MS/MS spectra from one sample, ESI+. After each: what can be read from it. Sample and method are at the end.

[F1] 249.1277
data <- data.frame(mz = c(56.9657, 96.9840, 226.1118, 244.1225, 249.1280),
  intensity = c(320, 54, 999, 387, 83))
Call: Probably not a sample metabolite as such: calcium adduct ion, CaC12H21N2O+. Collision energy 27.5.

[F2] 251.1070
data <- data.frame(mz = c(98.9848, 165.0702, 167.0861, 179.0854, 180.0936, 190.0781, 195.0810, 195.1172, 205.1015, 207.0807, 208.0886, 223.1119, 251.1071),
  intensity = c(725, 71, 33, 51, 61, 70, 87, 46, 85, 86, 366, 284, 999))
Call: Ion formula C17H15O2+; adduct and structure open. Collision energy 27.5.

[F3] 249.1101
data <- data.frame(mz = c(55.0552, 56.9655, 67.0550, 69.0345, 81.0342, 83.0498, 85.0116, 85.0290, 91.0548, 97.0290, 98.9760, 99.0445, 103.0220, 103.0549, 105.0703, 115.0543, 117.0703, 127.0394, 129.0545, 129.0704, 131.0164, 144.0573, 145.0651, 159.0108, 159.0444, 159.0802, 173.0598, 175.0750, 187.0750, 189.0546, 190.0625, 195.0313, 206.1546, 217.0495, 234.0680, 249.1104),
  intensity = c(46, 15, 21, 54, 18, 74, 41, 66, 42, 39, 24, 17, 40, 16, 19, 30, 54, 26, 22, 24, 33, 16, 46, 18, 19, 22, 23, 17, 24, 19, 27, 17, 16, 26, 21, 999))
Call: Best ion formula, uncertain: C12H18NaO4+. Collision energy 27.5.

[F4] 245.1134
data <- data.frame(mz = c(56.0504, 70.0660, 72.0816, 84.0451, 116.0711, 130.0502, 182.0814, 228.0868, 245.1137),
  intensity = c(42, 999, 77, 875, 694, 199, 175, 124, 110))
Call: Peaks explained: 228.0868 C10H14NO5+, 182.0814 C9H12NO3+, 130.0502 C5H8NO3+, 116.0711 C5H10NO2+, 84.0451 C4H6NO+, 70.0660 C4H8N+. Ion C10H17N2O5+, likely [M+H]+ of C10H16N2O5; structure open. Class: Carboxylic acids and derivatives. Collision energy 27.5.

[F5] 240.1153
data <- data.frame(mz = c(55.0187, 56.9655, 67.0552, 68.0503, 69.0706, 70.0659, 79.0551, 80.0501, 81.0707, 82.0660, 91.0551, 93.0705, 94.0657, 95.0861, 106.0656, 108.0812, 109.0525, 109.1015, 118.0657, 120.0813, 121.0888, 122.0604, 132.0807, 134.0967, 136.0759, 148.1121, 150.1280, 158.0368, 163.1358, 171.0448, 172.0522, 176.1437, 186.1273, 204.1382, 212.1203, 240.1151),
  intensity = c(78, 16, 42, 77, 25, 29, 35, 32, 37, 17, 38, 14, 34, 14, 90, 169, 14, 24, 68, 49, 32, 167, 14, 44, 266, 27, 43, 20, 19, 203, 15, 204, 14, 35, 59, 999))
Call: Best ion formula, uncertain: C13H19ClNO+. Collision energy 27.5.

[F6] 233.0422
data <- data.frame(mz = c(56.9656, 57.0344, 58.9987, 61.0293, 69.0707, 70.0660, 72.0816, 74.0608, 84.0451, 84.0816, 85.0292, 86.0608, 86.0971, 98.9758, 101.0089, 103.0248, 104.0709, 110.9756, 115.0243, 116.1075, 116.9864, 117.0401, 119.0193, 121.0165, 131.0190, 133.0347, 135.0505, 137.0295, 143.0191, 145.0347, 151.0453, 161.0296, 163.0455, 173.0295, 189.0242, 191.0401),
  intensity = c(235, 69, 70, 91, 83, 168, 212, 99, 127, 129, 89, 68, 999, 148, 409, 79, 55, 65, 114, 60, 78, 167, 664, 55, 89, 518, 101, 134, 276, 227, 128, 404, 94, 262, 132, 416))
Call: By mass alone: 104.0709 C4H10NO2+. Collision energy 27.5.

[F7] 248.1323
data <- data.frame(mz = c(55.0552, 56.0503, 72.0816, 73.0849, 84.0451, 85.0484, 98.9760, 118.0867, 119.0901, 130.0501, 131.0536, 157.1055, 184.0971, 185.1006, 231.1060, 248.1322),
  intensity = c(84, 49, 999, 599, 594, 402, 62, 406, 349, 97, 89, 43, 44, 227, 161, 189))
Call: Neutral losses: NH3 to 231.1060, C5H7NO3 to 119.0901. By mass alone: 130.0501 C5H8NO3+, 118.0867 C5H12NO2+. Collision energy 27.5.

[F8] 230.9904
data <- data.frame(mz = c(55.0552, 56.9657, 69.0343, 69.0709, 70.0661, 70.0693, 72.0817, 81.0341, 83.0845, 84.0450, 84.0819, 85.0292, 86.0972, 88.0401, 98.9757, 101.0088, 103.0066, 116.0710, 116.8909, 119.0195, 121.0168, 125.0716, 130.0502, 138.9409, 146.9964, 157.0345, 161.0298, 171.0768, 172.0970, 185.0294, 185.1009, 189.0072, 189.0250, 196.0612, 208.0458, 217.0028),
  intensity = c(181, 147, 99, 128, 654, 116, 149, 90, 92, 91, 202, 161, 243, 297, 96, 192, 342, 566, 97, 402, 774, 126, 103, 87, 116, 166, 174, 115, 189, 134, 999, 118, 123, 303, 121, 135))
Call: No annotation. Collision energy 27.5.

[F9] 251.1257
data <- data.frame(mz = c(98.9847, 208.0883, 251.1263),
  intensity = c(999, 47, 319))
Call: Best ion formula, uncertain: C12H20NaO4+. The call may need more than this one scan. Collision energy 27.5.

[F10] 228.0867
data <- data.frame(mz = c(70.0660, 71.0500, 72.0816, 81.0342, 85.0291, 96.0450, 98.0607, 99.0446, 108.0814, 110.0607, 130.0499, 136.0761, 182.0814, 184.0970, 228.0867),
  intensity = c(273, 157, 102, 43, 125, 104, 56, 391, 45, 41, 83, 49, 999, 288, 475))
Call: Fragment formulas: 184.0970 C9H14NO3+, 182.0814 C9H12NO3+, 99.0446 C5H7O2+, 85.0291 C4H5O2+, 71.0500 C4H7O+, 70.0660 C4H8N+. Ion C10H14NO5+, likely [M+H]+ of C10H13NO5; structure open. Class: Carboxylic acids and derivatives. Collision energy 27.5.

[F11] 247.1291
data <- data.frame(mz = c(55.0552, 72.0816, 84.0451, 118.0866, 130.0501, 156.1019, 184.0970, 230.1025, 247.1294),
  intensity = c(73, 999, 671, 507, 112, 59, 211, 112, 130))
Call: [M+H]+ of C10H18N2O5, probably gamma-glutamylvaline, CC(C)C(NC(=O)CCC(N)C(=O)O)C(=O)O. Class: Carboxylic acids and derivatives. Collision energy 27.5.
Structure candidates for C10H18N2O5 [M+H]+, most likely first: gamma-glutamylvaline, CC(C)C(NC(=O)CCC(N)C(=O)O)C(=O)O (0.71) | 2-amino-5-[[(1S)-1-carboxybutyl]amino]-5-oxopentanoic acid, CCCC(NC(=O)CCC(N)C(=O)O)C(=O)O (0.04) | other (0.25)

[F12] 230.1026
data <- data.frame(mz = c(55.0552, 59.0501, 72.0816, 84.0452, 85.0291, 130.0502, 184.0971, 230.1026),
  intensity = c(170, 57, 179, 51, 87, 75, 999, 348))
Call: Ion C10H16NO5+, likely [M+H]+ of C10H15NO5; structure open. Class: Carboxylic acids and derivatives. Collision energy 27.5.
Structure candidates for C10H15NO5 [M+H]+, most likely first: CC(C)C(C(=O)O)N1C(=O)CCC1C(=O)O (in silico) (0.16) | CC(C)C(C(=O)O)N1CC(C(=O)O)CC1=O (0.05) | other (0.79)

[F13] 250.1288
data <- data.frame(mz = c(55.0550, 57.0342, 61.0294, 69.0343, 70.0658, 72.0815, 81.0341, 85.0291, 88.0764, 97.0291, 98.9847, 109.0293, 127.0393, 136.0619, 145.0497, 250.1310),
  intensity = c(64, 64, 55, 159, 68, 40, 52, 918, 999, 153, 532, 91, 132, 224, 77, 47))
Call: Ion C10H20NO6+, likely [M+H]+ of C10H19NO6; structure open. Collision energy 27.5.

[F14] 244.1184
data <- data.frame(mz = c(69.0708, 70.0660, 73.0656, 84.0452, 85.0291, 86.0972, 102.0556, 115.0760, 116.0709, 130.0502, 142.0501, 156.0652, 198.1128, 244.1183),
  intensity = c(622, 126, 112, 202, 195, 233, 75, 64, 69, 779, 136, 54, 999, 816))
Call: Fragment formulas: 198.1128 C10H16NO3+, 130.0502 C5H8NO3+, 86.0972 C5H12N+, 85.0291 C4H5O2+, 84.0452 C4H6NO+, 69.0708 C5H9+. Ion C11H18NO5+, likely [M+H]+ of C11H17NO5; structure open. Class: Carboxylic acids and derivatives. Collision energy 27.5.

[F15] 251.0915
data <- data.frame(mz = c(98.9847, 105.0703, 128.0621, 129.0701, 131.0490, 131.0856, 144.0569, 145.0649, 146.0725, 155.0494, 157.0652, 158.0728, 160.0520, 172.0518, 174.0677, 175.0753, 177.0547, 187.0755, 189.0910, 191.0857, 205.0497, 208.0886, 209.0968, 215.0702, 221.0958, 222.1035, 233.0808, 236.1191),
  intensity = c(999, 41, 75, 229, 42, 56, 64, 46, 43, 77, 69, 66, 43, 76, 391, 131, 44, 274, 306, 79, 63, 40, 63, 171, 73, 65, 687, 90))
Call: Ion C13H15O5+, likely [M+H]+ of C13H14O5; structure open. Collision energy 27.5.
Structure candidates for C13H14O5 [M+H]+, most likely first: Citrinin, CC1=C2C(=COC(C)C2C)C(=O)C(C(=O)O)=C1O (0.33) | other (0.67)

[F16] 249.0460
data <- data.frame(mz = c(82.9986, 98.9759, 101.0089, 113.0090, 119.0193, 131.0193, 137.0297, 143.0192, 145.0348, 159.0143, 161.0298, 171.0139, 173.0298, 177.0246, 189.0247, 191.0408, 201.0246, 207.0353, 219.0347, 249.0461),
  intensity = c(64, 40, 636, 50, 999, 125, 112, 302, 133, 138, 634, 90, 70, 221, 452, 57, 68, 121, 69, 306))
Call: Neutral losses: C2H2O to 207.0353, C2H4O2 to 189.0247. Collision energy 27.5.

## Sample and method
Study organism: Juncus setchuensis
Acquired on: Q Exactive
Study: Reference metabolome of Juncus setchuensis, several tissues, redundant spectra removed
